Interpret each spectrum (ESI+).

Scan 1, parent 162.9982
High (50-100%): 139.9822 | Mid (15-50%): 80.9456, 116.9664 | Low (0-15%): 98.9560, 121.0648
Likely inorganic or metal-containing ion. (p = 0.80). tR 1.7 min.

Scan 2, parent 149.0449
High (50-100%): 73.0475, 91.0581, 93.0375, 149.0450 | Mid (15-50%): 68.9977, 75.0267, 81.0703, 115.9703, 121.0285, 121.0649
No annotation. tR 1.7 min.

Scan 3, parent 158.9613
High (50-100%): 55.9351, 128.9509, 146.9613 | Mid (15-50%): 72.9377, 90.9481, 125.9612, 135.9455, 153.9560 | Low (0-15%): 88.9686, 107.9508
Likely inorganic or metal-containing ion. (p = 0.80). tR 1.7 min.

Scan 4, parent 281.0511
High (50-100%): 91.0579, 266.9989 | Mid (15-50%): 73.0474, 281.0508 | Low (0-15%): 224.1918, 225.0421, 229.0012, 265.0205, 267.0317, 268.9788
Likely siloxane background ion. (p = 0.95). tR 1.8 min.

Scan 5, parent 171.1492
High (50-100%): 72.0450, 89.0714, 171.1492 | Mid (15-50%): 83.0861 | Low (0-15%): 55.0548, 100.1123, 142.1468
C9H19N2O+; most likely C9H18N2O as [M+H]+. No structure assigned. (p = 0.90). tR 1.8 min.
Fragment ions: 55.0548 C4H7+; 72.0450 C3H6NO+; 83.0861 C6H11+; 89.0714 C3H9N2O+; 100.1123 C6H14N+; 171.1492 C9H19N2O+ precursor
Structure candidates for C9H18N2O [M+H]+, most likely first: 3-Cyclohexyl-1,1-dimethylurea, CN(C)C(=O)NC1CCCCC1, p=28%; not listed, p=72%

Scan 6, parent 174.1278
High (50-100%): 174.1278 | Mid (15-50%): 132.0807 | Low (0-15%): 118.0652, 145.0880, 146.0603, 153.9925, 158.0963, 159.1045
[M+H]+ of C12H15N, probably 2,2,4-Trimethyl-1,2-dihydroquinoline, CC1=CC(C)(C)Nc2ccccc21. (p = 0.75). tR 1.8 min.
Fragment ions: 118.0652 C8H8N+; 132.0807 C9H10N+; 145.0880 C10H11N+•; 158.0963 C11H12N+; 159.1045 C11H13N+•; 174.1278 C12H16N+ precursor
Structure candidates for C12H15N [M+H]+, most likely first: 2,2,4-Trimethyl-1,2-dihydroquinoline, CC1=CC(C)(C)Nc2ccccc21, p=75%; not listed, p=25%

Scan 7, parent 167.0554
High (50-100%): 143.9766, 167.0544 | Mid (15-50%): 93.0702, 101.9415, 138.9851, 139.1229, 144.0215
Likely inorganic or metal-containing ion. A better scan would help confirm this. (p = 0.78). tR 1.8 min.

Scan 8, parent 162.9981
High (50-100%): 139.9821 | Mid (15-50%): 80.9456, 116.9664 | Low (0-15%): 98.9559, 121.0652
Likely inorganic or metal-containing ion. (p = 0.80). tR 1.8 min.

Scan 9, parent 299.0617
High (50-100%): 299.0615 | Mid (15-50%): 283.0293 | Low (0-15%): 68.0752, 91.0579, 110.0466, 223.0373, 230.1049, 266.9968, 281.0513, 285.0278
Likely metal adduct ion. (p = 0.52). tR 1.8 min.

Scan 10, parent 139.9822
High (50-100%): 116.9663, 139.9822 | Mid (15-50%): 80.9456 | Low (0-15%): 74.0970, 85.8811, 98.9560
Likely inorganic or metal-containing ion. (p = 0.65). tR 1.8 min.

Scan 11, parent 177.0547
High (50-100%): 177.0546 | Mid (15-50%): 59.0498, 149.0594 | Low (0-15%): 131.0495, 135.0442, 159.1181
C10H9O3+; most likely C10H8O3 as [M+H]+. No structure assigned. (p = 0.89). tR 1.8 min.
Fragment ions: 131.0495 C9H7O+; 135.0442 C8H7O2+; 149.0594 C9H9O2+; 177.0546 C10H9O3+ precursor
Structure candidates for C10H8O3 [M+H]+, most likely first: 4-hydroxy-7,8-dihydronaphthalene-1,2-dione, O=C1C=C(O)C2=C(CCC=C2)C1=O, p=12%; 4-(3-oxobut-1-enyl)cyclohexa-3,5-diene-1,2-dione, CC(=O)C=CC1=CC(=O)C(=O)C=C1, p=8%; 5-hydroxy-4H-chromene-7-carbaldehyde, O=Cc1cc(O)c2c(c1)OC=CC2, p=6%; not listed, p=74%

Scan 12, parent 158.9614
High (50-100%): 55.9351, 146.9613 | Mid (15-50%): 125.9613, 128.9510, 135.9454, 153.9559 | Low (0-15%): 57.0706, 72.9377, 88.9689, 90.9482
Likely inorganic or metal-containing ion. (p = 0.80). tR 1.8 min.

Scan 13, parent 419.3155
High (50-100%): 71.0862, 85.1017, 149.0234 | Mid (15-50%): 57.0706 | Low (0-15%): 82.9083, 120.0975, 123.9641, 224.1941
C26H43O4+; most likely C26H42O4 as [M+H]+. No structure assigned. (p = 0.97). tR 1.8 min.
Fragment ions: 57.0706 C4H9+; 71.0862 C5H11+; 85.1017 C6H13+; 149.0234 C8H5O3+
Structure candidates for C26H42O4 [M+H]+, most likely first: Diisononyl phthalate, CC(C)CCCCCCOC(=O)c1ccccc1C(=O)OCCCCCCC(C)C, p=30%; Bis(3,5,5-trimethylhexyl) phthalate, CC(CCOC(=O)c1ccccc1C(=O)OCCC(C)CC(C)(C)C)CC(C)(C)C, p=5%; bis(2,4-dimethylheptyl) benzene-1,2-dicarboxylate, CCCC(C)CC(C)COC(=O)c1ccccc1C(=O)OCC(C)CC(C)CCC, p=3%; not listed, p=62%

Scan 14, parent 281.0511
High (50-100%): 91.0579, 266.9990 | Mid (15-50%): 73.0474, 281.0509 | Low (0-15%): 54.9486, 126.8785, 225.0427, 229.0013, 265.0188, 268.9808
Likely siloxane background ion. (p = 0.95). tR 1.8 min.

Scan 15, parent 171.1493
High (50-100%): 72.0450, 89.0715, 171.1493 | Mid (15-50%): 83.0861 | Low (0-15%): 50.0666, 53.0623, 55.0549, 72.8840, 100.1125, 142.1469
C9H19N2O+; most likely C9H18N2O as [M+H]+. No structure assigned. (p = 0.89). tR 1.9 min.
Fragment ions: 55.0549 C4H7+; 72.0450 C3H6NO+; 83.0861 C6H11+; 89.0715 C3H9N2O+; 100.1125 C6H14N+; 171.1493 C9H19N2O+ precursor
Structure candidates for C9H18N2O [M+H]+, most likely first: 3-Cyclohexyl-1,1-dimethylurea, CN(C)C(=O)NC1CCCCC1, p=28%; not listed, p=72%

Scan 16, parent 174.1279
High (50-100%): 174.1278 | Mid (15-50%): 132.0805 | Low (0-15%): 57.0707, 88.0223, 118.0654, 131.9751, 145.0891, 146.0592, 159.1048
[M+H]+ of C12H15N, probably 2,2,4-Trimethyl-1,2-dihydroquinoline, CC1=CC(C)(C)Nc2ccccc21. (p = 0.74). tR 1.9 min.
Fragment ions: 57.0707 C4H9+; 118.0654 C8H8N+; 132.0805 C9H10N+; 145.0891 C10H11N+•; 159.1048 C11H13N+•; 174.1278 C12H16N+ precursor
Structure candidates for C12H15N [M+H]+, most likely first: 2,2,4-Trimethyl-1,2-dihydroquinoline, CC1=CC(C)(C)Nc2ccccc21, p=74%; not listed, p=26%

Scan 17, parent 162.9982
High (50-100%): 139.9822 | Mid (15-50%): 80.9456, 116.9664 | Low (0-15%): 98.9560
Likely inorganic or metal-containing ion. (p = 0.80). tR 1.9 min.

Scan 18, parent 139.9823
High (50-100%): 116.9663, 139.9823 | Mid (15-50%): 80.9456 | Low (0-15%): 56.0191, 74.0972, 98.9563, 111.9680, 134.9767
Likely inorganic or metal-containing ion. (p = 0.80). tR 1.9 min.

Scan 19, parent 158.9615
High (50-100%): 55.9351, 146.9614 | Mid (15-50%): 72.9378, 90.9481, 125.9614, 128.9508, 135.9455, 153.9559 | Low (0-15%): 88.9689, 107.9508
Likely inorganic or metal-containing ion. (p = 0.80). tR 1.9 min.

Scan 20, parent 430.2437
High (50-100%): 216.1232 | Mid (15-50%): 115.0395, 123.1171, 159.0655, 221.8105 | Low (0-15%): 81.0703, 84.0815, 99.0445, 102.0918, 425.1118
[M+H]+ of C21H35NO8; best candidate, uncertain: COC(=O)CCC(=O)OCCN1C(C)(C)CC(OC(=O)CCC(=O)OC)CC1(C)C. Class: Carboxylic acids and derivatives. (p = 0.58). tR 1.9 min.
Fragment ions: 81.0703 C6H9+; 84.0815 C5H10N+; 99.0445 C5H7O2+; 102.0918 C5H12NO+; 115.0395 C5H7O3+; 123.1171 C9H15+; 159.0655 C7H11O4+; 216.1232 C10H18NO4+
Structure candidates for C21H35NO8 [M+H]+, most likely first: COC(=O)CCC(=O)OCCN1C(C)(C)CC(OC(=O)CCC(=O)OC)CC1(C)C, p=58%; not listed, p=42%

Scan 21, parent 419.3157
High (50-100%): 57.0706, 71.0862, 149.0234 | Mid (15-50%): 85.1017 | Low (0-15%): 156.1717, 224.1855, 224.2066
C26H43O4+; most likely C26H42O4 as [M+H]+. No structure assigned. (p = 0.97). tR 1.9 min.
Fragment ions: 57.0706 C4H9+; 71.0862 C5H11+; 85.1017 C6H13+; 149.0234 C8H5O3+
Structure candidates for C26H42O4 [M+H]+, most likely first: Diisononyl phthalate, CC(C)CCCCCCOC(=O)c1ccccc1C(=O)OCCCCCCC(C)C, p=30%; Bis(3,5,5-trimethylhexyl) phthalate, CC(CCOC(=O)c1ccccc1C(=O)OCCC(C)CC(C)(C)C)CC(C)(C)C, p=5%; bis(2,4-dimethylheptyl) benzene-1,2-dicarboxylate, CCCC(C)CC(C)COC(=O)c1ccccc1C(=O)OCC(C)CC(C)CCC, p=3%; not listed, p=62%

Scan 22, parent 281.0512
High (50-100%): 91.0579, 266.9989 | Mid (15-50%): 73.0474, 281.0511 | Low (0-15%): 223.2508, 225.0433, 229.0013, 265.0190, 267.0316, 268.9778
Likely siloxane background ion. (p = 0.95). tR 1.9 min.

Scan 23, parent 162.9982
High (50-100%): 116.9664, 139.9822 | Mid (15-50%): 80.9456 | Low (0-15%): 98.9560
Likely inorganic or metal-containing ion. (p = 0.80). tR 2.0 min.

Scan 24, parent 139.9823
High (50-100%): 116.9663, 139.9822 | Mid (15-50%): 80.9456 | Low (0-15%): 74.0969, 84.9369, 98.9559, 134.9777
Likely inorganic or metal-containing ion. (p = 0.80). tR 2.0 min.

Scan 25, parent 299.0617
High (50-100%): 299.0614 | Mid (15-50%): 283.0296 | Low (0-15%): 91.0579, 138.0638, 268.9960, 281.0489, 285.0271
Likely metal adduct ion. (p = 0.52). tR 2.0 min.

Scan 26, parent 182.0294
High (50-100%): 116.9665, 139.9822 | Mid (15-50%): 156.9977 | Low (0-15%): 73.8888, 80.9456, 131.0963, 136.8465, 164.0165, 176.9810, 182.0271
Likely inorganic or metal-containing ion. (p = 0.80). tR 2.0 min.

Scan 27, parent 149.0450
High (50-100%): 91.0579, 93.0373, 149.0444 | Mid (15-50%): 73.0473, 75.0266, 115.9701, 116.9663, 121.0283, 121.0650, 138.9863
Unknown. tR 2.0 min.

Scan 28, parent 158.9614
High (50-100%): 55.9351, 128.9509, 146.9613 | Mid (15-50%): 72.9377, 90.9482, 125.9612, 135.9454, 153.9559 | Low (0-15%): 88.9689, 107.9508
Likely inorganic or metal-containing ion. (p = 0.80). tR 2.0 min.

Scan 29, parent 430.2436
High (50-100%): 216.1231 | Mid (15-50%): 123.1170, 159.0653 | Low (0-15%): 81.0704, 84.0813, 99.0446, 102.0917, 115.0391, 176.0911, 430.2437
[M+H]+ of C21H35NO8; best candidate, uncertain: COC(=O)CCC(=O)OCCN1C(C)(C)CC(OC(=O)CCC(=O)OC)CC1(C)C. Class: Carboxylic acids and derivatives. (p = 0.59). tR 2.0 min.
Fragment ions: 81.0704 C6H9+; 84.0813 C5H10N+; 99.0446 C5H7O2+; 102.0917 C5H12NO+; 115.0391 C5H7O3+; 123.1170 C9H15+; 159.0653 C7H11O4+; 216.1231 C10H18NO4+; 430.2437 C21H36NO8+ precursor
Structure candidates for C21H35NO8 [M+H]+, most likely first: COC(=O)CCC(=O)OCCN1C(C)(C)CC(OC(=O)CCC(=O)OC)CC1(C)C, p=59%; not listed, p=41%

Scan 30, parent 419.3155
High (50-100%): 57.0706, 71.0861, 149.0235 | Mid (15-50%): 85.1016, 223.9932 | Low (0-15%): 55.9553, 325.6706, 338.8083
C26H43O4+; most likely C26H42O4 as [M+H]+. No structure assigned. (p = 0.97). tR 2.0 min.
Fragment ions: 57.0706 C4H9+; 71.0861 C5H11+; 85.1016 C6H13+; 149.0235 C8H5O3+
Structure candidates for C26H42O4 [M+H]+, most likely first: Diisononyl phthalate, CC(C)CCCCCCOC(=O)c1ccccc1C(=O)OCCCCCCC(C)C, p=30%; Bis(3,5,5-trimethylhexyl) phthalate, CC(CCOC(=O)c1ccccc1C(=O)OCCC(C)CC(C)(C)C)CC(C)(C)C, p=5%; bis(2,4-dimethylheptyl) benzene-1,2-dicarboxylate, CCCC(C)CC(C)COC(=O)c1ccccc1C(=O)OCC(C)CC(C)CCC, p=3%; not listed, p=62%

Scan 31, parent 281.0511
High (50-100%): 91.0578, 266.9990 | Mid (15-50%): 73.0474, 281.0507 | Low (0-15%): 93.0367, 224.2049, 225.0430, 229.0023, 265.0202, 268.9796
Likely siloxane background ion. (p = 0.95). tR 2.0 min.

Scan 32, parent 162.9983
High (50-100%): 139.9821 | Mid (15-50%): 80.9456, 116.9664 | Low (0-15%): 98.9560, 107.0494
Likely inorganic or metal-containing ion. (p = 0.80). tR 2.1 min.

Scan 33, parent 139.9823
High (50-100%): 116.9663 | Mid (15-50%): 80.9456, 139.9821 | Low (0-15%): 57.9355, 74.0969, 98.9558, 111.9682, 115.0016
Likely inorganic or metal-containing ion. (p = 0.80). tR 2.1 min.

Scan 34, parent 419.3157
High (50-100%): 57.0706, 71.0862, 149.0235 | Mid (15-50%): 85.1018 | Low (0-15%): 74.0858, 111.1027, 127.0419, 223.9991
C26H43O4+; most likely C26H42O4 as [M+H]+. No structure assigned. Class: Benzene and substituted derivatives. (p = 0.97). tR 2.1 min.
Fragment ions: 57.0706 C4H9+; 71.0862 C5H11+; 85.1018 C6H13+; 149.0235 C8H5O3+
Structure candidates for C26H42O4 [M+H]+, most likely first: Diisononyl phthalate, CC(C)CCCCCCOC(=O)c1ccccc1C(=O)OCCCCCCC(C)C, p=30%; Bis(3,5,5-trimethylhexyl) phthalate, CC(CCOC(=O)c1ccccc1C(=O)OCCC(C)CC(C)(C)C)CC(C)(C)C, p=5%; bis(2,4-dimethylheptyl) benzene-1,2-dicarboxylate, CCCC(C)CC(C)COC(=O)c1ccccc1C(=O)OCC(C)CC(C)CCC, p=3%; not listed, p=62%

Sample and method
Listed for the study as a whole: Botrytis cinerea, Bacillus subtilis
Mass spectrometer: Q Exactive HF
Run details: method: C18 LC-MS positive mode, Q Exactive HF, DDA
Project: Botrytis-Bacillus - Interaction
Keywords: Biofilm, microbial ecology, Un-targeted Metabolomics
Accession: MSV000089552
